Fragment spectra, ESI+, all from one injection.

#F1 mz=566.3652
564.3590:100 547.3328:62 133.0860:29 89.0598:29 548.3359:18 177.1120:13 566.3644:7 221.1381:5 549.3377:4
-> By mass alone: 133.0860 C6H13O3+, 89.0598 C4H9O2+. Often a marker: 133.0860 (polyethylene glycol unit), 89.0598 (polyethylene glycol unit); isomers are possible. tR 2.9 min.

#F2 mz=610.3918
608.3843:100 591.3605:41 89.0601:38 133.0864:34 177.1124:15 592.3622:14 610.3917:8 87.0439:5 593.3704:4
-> By mass alone: 133.0864 C6H13O3+, 89.0601 C4H9O2+. Often a marker: 133.0864 (polyethylene glycol unit), 89.0601 (polyethylene glycol unit); isomers are possible. tR 3.0 min.

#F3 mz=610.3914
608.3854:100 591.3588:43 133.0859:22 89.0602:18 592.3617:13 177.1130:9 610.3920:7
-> By mass alone: 133.0859 C6H13O3+, 89.0602 C4H9O2+. Often a marker: 133.0859 (polyethylene glycol unit), 89.0602 (polyethylene glycol unit); isomers are possible. tR 3.0 min.

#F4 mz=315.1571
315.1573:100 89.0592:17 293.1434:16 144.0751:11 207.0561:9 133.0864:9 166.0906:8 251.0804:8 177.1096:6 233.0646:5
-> Best ion formula, uncertain: C19H23O4+. This scan alone may not settle the call. tR 2.9 min.

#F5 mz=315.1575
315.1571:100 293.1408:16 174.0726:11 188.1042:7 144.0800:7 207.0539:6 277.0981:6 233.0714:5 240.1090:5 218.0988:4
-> Best ion formula, uncertain: C19H23O4+. This scan alone may not settle the call. tR 3.0 min.

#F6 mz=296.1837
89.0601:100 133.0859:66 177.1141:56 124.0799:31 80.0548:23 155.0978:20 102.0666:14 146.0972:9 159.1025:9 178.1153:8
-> Ion C16H26NO4+, likely [M+H]+ of C16H25NO4; structure open. This scan alone may not settle the call. tR 3.0 min.

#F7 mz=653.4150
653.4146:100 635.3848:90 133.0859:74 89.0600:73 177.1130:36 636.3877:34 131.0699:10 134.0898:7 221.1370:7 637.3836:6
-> By mass alone: 133.0859 C6H13O3+, 89.0600 C4H9O2+. Often a marker: 133.0859 (polyethylene glycol unit), 89.0600 (polyethylene glycol unit); isomers are possible. tR 3.0 min.

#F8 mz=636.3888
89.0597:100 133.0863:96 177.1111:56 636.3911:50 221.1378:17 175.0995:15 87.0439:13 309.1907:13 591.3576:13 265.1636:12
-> By mass alone: 133.0863 C6H13O3+, 89.0597 C4H9O2+, 87.0439 C4H7O2+. Often a marker: 133.0863 (polyethylene glycol unit), 89.0597 (polyethylene glycol unit); isomers are possible. tR 3.0 min.

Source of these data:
Species: Homo sapiens
MS platform: maXis
Study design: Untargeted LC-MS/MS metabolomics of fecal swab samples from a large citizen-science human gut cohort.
Material: feces
Clinical group: unhealthy (not otherwise specified)
Extract: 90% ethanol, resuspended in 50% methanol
Dataset: AmericanGut3K dataset
MassIVE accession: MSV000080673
